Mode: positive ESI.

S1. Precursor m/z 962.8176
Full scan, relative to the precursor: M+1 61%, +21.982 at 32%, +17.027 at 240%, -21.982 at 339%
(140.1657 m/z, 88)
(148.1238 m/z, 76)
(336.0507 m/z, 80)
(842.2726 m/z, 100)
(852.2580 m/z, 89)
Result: Tentative composition C62H108NO6+. This scan alone may not settle the call. Some main peaks are unassigned, so the spectrum may be mixed. RT = 1236 s Energy setting: 30.

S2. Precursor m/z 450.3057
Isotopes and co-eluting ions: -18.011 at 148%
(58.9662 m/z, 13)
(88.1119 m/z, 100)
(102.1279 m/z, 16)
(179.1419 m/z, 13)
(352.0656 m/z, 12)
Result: Tentative composition C22H44NO8+. Another ion of the same compound would help confirm this. Confidence 0.63. RT = 1232 s Energy setting: 30.

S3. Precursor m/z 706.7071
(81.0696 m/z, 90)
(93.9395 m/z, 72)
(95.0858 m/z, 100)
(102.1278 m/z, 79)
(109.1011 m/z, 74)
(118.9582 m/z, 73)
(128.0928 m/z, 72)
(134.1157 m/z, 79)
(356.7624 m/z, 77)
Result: Tentative composition C46H92NO3+. Some main peaks are unassigned, so the spectrum may be mixed. RT = 1237 s Energy setting: 30.

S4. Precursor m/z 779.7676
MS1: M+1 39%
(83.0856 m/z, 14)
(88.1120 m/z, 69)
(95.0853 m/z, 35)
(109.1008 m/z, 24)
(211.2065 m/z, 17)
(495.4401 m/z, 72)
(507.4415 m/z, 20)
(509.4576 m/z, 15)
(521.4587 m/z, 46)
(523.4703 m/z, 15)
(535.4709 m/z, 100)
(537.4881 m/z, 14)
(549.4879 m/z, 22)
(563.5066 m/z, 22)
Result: Tentative composition C50H100NO4+. The selected precursor is its M+1 isotope peak. Confidence 0.68. RT = 1236 s Energy setting: 30.

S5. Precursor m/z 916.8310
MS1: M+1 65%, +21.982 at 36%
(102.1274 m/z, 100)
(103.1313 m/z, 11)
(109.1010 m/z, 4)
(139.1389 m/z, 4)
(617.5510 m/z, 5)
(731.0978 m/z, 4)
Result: Tentative composition C58H110NO6+. Confidence 0.86. RT = 1233 s Energy setting: 30.

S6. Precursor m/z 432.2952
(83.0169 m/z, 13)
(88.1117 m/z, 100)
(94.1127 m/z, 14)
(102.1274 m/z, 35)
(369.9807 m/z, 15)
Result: Tentative composition C22H42NO7+. This scan alone may not settle the call. Confidence 0.71. The spectrum may be mixed. RT = 1238 s Energy setting: 30.

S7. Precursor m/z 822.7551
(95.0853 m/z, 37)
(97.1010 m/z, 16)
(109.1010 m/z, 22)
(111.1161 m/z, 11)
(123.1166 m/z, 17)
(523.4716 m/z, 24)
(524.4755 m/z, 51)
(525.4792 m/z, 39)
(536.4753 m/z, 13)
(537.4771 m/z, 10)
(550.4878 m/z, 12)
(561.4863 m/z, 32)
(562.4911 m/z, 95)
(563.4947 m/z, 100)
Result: Low-mass fragments fit 123.1166 C9H15+, 109.1010 C8H13+, 95.0853 C7H11+. Formula: undetermined. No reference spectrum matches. RT = 1237 s Energy setting: 30.

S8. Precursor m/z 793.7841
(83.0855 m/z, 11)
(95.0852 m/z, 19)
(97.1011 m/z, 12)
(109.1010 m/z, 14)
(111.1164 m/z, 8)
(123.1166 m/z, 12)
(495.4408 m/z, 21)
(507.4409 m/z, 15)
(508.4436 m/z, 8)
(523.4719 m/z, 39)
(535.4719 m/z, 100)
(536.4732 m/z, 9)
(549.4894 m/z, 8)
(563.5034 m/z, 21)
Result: Tentative composition C51H102NO4+. The selected precursor is its M+1 isotope peak. The spectrum may be mixed. RT = 1236 s Energy setting: 30.

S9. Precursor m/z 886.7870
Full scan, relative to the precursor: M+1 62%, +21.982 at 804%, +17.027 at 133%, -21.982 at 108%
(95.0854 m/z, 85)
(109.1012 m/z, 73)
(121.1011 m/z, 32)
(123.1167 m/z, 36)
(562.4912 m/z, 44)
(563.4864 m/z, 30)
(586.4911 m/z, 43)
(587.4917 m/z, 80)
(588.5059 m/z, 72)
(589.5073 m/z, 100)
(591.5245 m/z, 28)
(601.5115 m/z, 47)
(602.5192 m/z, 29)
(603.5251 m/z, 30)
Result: Ion C56H104NO6+, likely [M+NH4]+ of C56H100O6; structure open. RT = 1236 s Energy setting: 30.

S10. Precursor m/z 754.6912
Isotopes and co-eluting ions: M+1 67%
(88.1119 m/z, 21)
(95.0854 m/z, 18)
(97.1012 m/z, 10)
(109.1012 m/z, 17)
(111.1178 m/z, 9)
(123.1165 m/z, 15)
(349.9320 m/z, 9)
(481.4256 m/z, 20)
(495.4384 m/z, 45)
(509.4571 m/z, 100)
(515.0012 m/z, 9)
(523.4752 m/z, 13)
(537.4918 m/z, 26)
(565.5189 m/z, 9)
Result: The ion is C46H92NO6+. RT = 1234 s Energy setting: 30.

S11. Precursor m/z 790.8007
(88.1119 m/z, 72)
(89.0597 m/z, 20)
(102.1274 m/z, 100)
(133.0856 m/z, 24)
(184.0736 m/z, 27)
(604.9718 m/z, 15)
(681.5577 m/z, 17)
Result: Low-mass fragments fit 133.0856 C6H13O3+, 102.1274 C6H16N+, 88.1119 C5H14N+. Formula: undetermined. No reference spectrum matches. RT = 1237 s Energy setting: 30.

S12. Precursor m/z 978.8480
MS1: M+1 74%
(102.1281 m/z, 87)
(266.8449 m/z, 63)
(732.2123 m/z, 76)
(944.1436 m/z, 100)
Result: Tentative composition C63H112NO6+. Some main peaks are unassigned, so the spectrum may be mixed. RT = 1239 s Energy setting: 30.

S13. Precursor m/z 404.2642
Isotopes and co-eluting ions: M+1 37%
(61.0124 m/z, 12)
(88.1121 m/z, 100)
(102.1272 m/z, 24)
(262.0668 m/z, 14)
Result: Tentative composition C20H38NO7+. Another ion of the same compound would help confirm this. Confidence 0.81. RT = 1238 s Energy setting: 30.

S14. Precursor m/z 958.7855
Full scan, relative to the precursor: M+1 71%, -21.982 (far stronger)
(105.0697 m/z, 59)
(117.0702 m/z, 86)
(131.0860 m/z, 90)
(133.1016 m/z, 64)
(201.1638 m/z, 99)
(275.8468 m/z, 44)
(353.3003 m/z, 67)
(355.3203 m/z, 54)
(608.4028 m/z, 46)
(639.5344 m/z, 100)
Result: Tentative composition C62H104NO6+. RT = 1239 s Energy setting: 30.

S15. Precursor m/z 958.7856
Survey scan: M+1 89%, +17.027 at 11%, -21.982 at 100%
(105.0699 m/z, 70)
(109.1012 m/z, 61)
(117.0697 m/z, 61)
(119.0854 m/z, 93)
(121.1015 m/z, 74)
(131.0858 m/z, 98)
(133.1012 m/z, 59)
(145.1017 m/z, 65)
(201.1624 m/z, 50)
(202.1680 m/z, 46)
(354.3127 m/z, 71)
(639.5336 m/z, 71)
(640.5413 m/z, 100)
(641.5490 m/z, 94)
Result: Tentative composition C62H104NO6+. RT = 1232 s Energy setting: 30.

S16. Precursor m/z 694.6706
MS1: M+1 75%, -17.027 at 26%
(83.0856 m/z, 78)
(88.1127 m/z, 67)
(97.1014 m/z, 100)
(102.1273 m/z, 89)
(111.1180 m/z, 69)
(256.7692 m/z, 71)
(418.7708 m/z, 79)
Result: Tentative composition C44H88NO4+. This scan alone may not settle the call. Confidence 0.83. RT = 1236 s Energy setting: 30.

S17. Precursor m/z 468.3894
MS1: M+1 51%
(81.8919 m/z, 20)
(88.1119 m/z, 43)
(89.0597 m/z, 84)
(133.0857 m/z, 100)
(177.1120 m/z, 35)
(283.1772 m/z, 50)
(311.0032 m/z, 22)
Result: Tentative composition C24H54NO7+. Confidence 0.77. RT = 1233 s Energy setting: 30.

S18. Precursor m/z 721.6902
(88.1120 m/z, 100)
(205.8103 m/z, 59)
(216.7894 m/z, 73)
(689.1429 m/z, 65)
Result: Tentative composition C46H90NO4+. The selected precursor is its M+1 isotope peak. RT = 1236 s Energy setting: 30.

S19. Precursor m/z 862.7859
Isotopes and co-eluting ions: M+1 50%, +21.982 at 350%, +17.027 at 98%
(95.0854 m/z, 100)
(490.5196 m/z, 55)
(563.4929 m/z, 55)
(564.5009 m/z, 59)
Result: Tentative composition C54H104NO6+. RT = 1236 s Energy setting: 30.

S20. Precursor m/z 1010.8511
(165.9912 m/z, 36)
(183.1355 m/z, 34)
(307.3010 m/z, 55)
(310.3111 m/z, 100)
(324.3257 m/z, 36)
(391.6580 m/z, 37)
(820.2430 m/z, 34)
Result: Tentative composition C60H117NO8P+. This scan alone may not settle the call. RT = 1238 s Energy setting: 30.

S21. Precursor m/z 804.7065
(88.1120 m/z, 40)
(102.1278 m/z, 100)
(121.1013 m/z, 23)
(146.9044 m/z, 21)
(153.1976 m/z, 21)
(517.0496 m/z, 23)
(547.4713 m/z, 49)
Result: Tentative composition C48H95NNaO6+. Another ion of the same compound would help confirm this. Confidence 0.78. RT = 1238 s Energy setting: 30.

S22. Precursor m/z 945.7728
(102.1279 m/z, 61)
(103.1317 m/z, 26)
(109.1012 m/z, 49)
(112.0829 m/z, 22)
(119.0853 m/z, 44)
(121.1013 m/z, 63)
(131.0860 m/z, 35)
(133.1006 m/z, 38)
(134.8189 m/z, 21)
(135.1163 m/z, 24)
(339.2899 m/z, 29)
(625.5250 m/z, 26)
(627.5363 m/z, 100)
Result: The ion is C61H102NO6+. The selected precursor is its M+1 isotope peak. Confidence 0.96. RT = 1235 s Energy setting: 30.

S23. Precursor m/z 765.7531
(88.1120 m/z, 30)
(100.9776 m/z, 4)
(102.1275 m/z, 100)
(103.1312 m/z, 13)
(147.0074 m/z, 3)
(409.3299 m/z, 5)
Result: Low-mass fragments fit 102.1275 C6H16N+, 88.1120 C5H14N+. Formula: undetermined. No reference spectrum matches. RT = 1233 s Energy setting: 30.

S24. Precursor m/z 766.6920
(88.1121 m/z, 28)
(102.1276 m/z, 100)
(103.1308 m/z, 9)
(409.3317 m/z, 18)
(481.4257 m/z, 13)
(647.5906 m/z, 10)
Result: Tentative composition C47H92NO6+. Class: Glycerolipids. Confidence 0.74. The spectrum may be mixed. RT = 1233 s Energy setting: 30.

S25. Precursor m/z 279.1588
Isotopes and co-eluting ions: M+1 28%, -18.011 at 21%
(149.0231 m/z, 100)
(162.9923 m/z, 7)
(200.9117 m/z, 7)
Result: Tentative composition C16H23O4+. Confidence 0.89. RT = 1236 s Energy setting: 30.
Ranked candidates for C16H22O4 [M+H]+: Dibutyl phthalate, CCCCOC(=O)c1ccccc1C(=O)OCCCC (0.26); Diisobutyl phthalate, CC(C)COC(=O)c1ccccc1C(=O)OCC(C)C (0.05); Octyl hydrogen phthalate, CCCCCCCCOC(=O)c1ccccc1C(=O)O (0.04); not listed (0.65)

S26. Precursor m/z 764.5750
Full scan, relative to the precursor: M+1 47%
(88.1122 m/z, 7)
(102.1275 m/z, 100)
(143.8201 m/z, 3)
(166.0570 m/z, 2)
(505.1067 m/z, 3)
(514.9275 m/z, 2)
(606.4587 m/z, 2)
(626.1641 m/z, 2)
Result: Low-mass fragments fit 102.1275 C6H16N+, 88.1122 C5H14N+. Formula: undetermined. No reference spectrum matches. RT = 1236 s Energy setting: 30.

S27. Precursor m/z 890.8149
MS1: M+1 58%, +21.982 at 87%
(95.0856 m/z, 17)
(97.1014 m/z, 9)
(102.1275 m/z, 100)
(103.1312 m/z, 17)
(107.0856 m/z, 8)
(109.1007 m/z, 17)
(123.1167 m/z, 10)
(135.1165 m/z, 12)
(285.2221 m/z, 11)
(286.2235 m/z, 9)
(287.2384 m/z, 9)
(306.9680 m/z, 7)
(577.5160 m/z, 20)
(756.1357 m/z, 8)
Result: Tentative composition C56H108NO6+. This scan alone may not settle the call. Confidence 0.69. RT = 1232 s Energy setting: 30.

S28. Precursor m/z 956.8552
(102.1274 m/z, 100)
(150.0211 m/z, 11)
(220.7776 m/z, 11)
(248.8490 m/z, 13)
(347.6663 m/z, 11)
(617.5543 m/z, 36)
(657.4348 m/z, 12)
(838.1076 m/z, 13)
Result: Tentative composition C61H112NO6+. The selected precursor is its M+2 isotope peak. RT = 1233 s Energy setting: 30.

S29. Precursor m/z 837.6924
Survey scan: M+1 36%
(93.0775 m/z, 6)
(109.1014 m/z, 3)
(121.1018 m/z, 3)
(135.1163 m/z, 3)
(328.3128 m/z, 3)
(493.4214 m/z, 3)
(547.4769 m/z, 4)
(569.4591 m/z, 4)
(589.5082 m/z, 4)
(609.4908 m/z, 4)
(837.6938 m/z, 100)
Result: The ion is C52H94NaO6+. This scan alone may not settle the call. RT = 1239 s Energy setting: 30.

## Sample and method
Acquired on: Thermo Orbitrap ID-X Tribrid
Study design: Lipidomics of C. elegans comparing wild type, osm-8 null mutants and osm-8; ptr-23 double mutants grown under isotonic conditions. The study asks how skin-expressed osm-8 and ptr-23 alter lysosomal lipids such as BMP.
Sample metadata: run type: pooled QC; method: positive mode lipidomics, C18; material: Worms; chromatography: Reversed phase; Thermo Accucore Vanquish C18+ UHPLC (100 x 2.1mm, 1.5um)
Project: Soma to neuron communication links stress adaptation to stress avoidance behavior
